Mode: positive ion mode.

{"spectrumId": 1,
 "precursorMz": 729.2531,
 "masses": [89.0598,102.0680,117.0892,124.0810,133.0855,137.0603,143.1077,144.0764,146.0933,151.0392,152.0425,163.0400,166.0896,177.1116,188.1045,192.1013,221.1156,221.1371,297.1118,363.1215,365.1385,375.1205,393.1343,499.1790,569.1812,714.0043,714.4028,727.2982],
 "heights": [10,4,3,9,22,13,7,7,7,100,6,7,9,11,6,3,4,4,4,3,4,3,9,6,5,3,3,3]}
Ion formula probably C40H41O13+. This scan alone may not settle the call. RT 234 s.

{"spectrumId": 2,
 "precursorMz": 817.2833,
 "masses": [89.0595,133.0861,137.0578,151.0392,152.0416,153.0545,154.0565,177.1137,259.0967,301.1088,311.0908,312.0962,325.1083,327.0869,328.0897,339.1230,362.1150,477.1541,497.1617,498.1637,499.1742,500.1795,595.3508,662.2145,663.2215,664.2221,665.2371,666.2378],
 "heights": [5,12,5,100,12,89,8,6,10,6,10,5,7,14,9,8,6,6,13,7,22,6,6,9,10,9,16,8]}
By mass alone: 153.0545 C8H9O3+, 133.0861 C6H13O3+, 89.0595 C4H9O2+. RT 237 s.

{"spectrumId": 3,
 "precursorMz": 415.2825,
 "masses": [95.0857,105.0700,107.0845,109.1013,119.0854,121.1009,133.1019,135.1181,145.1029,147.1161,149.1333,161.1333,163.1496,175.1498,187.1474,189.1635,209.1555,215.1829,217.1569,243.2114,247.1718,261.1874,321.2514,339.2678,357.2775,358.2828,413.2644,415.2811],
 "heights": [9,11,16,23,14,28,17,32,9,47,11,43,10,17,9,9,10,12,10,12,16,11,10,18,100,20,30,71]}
Likely ChenoDeoxyCholic acid, CC(CCC(=O)O)C1CCC2C3C(O)CC4CC(O)CCC4(C)C3CCC12C or a close isomer (C24H40O4, [M+Na]+). Class: Steroids and steroid derivatives. RT 237 s.
Structure candidates for C24H40O4 [M+Na]+, most likely first: Deoxycholic acid, CC(CCC(=O)O)C1CCC2C3CCC4CC(O)CCC4(C)C3CC(O)C12C (30%); ChenoDeoxyCholic acid, CC(CCC(=O)O)C1CCC2C3C(O)CC4CC(O)CCC4(C)C3CCC12C (6%); CC(CCC(=O)O)C1CCC2C3CCC4CC(O)CCC4(C)C3C(O)CC12C (5%); Hyodeoxycholic acid, CC(CCC(=O)O)C1CCC2C3CC(O)C4CC(O)CCC4(C)C3CCC12C (3%); other (56%)

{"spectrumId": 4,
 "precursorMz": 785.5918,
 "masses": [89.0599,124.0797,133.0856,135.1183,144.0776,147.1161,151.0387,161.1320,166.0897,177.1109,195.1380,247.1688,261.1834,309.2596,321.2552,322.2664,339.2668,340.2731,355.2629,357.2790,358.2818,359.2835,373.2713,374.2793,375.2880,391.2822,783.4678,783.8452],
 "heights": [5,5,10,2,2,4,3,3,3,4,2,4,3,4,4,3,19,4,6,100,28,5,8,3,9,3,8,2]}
Tentatively ChenoDeoxyCholic acid, CC(CCC(=O)O)C1CCC2C3C(O)CC4CC(O)CCC4(C)C3CCC12C or a related isomer (C24H40O4, [2M+H]+). This ion alone may not settle the call. RT 237 s.

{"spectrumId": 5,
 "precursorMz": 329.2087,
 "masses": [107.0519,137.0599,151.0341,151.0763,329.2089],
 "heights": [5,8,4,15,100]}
Ion formula probably C19H30NaO3+. This scan alone may not settle the call. RT 242 s.
Structure candidates for C19H30O3 [M+Na]+, most likely first: 8-Paradol, CCCCCCCCCC(=O)CCc1ccc(O)c(OC)c1 (21%); other (79%)

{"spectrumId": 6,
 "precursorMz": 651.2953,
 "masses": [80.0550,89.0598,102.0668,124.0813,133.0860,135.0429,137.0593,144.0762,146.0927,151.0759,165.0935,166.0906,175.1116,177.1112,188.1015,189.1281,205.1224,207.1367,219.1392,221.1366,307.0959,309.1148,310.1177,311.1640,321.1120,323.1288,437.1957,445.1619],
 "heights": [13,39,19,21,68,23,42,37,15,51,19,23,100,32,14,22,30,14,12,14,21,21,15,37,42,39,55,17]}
By mass alone: 151.0759 C9H11O2+, 146.0927 C5H12N3O2+, 144.0762 C5H10N3O2+, 133.0860 C6H13O3+, 89.0598 C4H9O2+. Often a marker: 133.0860 (polyethylene glycol unit), 89.0598 (polyethylene glycol unit); isomers are possible. RT 246 s.

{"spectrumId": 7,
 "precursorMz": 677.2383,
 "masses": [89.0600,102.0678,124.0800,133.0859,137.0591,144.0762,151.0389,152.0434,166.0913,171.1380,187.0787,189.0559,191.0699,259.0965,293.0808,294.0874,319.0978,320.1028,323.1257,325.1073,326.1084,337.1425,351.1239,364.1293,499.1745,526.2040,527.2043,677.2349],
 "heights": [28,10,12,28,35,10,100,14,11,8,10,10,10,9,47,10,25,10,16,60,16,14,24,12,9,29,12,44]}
By mass alone: 171.1380 C10H19O2+, 144.0762 C5H10N3O2+, 133.0859 C6H13O3+, 89.0600 C4H9O2+. Often a marker: 133.0859 (polyethylene glycol unit), 89.0600 (polyethylene glycol unit); isomers are possible. RT 248 s.

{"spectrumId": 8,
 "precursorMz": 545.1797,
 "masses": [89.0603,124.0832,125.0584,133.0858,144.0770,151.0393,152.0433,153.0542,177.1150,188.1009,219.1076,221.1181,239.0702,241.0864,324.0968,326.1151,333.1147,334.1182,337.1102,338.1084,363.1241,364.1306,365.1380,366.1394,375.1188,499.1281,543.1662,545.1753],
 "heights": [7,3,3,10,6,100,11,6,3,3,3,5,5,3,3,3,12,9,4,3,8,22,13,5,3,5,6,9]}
By mass alone: 144.0770 C5H10N3O2+, 133.0858 C6H13O3+, 89.0603 C4H9O2+. Ranked ion formulas (unconfirmed): C23H33N2O11S+ (score 0.16, explains 96%). RT 249 s.

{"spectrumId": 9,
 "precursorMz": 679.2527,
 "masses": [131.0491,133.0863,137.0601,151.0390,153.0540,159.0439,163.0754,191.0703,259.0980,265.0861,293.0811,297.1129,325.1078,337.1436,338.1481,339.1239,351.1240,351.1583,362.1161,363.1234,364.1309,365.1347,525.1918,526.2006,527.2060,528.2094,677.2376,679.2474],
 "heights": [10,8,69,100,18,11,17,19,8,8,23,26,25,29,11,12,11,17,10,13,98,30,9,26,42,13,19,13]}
By mass alone: 137.0601 C8H9O2+, 133.0863 C6H13O3+. RT 250 s.

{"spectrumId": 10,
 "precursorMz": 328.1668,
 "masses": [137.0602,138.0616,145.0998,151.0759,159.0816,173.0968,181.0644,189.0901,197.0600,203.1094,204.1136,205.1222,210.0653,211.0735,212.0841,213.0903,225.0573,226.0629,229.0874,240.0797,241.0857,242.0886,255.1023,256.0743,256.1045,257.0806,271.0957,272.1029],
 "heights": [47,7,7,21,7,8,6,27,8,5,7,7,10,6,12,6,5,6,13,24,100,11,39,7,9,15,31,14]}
Reads as calcium adduct ion (CaC14H28N2O4+). RT 253 s.

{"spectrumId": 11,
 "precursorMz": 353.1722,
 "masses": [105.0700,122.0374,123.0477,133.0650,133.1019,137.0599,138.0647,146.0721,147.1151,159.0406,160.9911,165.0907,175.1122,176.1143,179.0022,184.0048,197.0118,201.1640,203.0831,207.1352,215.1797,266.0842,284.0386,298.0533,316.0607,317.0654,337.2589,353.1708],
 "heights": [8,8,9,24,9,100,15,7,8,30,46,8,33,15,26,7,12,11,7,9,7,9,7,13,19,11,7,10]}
Tentatively dihydroguaiaretic acid, COc1cc(CC(C)C(C)Cc2ccc(O)c(OC)c2)ccc1O or a related isomer (C20H26O4, [M+Na]+). RT 261 s.

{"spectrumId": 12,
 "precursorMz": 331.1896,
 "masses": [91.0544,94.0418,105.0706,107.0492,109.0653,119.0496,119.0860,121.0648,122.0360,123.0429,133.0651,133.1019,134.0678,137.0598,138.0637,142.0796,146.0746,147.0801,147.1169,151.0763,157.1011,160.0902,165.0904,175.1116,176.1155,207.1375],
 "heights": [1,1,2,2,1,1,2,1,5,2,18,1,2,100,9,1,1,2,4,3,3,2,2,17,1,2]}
[M+H]+ of C20H26O4, probably dihydroguaiaretic acid, COc1cc(CC(C)C(C)Cc2ccc(O)c(OC)c2)ccc1O. Class: Dibenzylbutane lignans. RT 262 s.
Structure candidates for C20H26O4 [M+H]+, most likely first: dihydroguaiaretic acid, COc1cc(CC(C)C(C)Cc2ccc(O)c(OC)c2)ccc1O (73%); other (27%)

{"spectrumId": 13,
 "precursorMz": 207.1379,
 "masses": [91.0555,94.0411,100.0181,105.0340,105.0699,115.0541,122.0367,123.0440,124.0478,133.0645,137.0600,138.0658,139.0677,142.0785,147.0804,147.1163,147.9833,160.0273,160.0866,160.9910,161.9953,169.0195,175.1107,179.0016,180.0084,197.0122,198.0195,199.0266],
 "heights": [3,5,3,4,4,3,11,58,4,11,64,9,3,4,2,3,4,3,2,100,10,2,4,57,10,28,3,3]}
Ion formula probably C13H19O2+. This spectrum alone may not be enough to confirm it. Some main peaks are unassigned, so the spectrum may be mixed. RT 262 s.

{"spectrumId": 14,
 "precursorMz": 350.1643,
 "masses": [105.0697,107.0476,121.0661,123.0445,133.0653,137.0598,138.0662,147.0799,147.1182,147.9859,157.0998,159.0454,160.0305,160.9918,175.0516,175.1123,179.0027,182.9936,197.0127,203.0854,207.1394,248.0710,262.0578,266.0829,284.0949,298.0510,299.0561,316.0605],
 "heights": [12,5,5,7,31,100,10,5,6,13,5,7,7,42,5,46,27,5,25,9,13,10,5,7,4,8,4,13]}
By mass alone: 138.0662 C6H8N3O+, 123.0445 C7H7O2+, 105.0697 C8H9+. RT 263 s.

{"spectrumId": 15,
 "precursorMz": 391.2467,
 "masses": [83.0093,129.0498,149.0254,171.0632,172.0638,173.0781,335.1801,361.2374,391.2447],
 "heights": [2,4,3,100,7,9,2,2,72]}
Likely formula C21H36O5 ([M+Na]+, ion C21H36NaO5+). Class: Benzene and substituted derivatives. RT 286 s.

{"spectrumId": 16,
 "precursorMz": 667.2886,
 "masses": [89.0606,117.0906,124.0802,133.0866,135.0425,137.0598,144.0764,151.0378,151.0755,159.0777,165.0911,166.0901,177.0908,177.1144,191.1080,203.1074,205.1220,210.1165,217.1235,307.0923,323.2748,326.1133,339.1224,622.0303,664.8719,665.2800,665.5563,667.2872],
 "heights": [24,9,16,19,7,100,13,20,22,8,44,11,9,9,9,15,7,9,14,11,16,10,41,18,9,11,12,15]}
By mass alone: 144.0764 C5H10N3O2+, 133.0866 C6H13O3+. Often a marker: 133.0866 (polyethylene glycol unit); isomers are possible. RT 301 s.

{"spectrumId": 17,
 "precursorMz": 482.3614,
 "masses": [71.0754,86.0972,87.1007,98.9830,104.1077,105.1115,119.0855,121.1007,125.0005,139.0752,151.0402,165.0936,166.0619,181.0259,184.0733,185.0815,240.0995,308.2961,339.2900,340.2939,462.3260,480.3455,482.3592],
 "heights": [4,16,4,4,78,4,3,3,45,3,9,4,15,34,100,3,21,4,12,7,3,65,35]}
Likely the lipid LPC O-16:0 (C24H52NO6P, [M+H]+). RT 306 s.

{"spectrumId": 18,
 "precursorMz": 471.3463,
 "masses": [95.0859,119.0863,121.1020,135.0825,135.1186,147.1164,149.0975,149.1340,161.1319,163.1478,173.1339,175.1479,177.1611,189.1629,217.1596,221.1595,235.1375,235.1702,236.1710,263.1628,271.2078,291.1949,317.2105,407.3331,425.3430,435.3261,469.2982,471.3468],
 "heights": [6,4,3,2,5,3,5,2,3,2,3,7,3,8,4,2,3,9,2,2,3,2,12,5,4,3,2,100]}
Precursor loses 2 H2O to 435.3261. [M+H]+ of C30H46O4, probably enoxolone, CC1(C(=O)O)CCC2(C)CCC3(C)C(=CC(=O)C4C5(C)CCC(O)C(C)(C)C5CCC43C)C2C1. RT 314 s.
Structure candidates for C30H46O4 [M+H]+, most likely first: enoxolone, CC1(C(=O)O)CCC2(C)CCC3(C)C(=CC(=O)C4C5(C)CCC(O)C(C)(C)C5CCC43C)C2C1 (83%); other (17%)

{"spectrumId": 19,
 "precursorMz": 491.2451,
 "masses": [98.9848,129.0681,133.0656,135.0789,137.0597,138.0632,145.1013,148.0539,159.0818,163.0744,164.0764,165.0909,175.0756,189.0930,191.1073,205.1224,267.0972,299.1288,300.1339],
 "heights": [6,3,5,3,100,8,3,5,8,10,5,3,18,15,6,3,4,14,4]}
Ion formula probably C30H35O6+. RT 314 s.
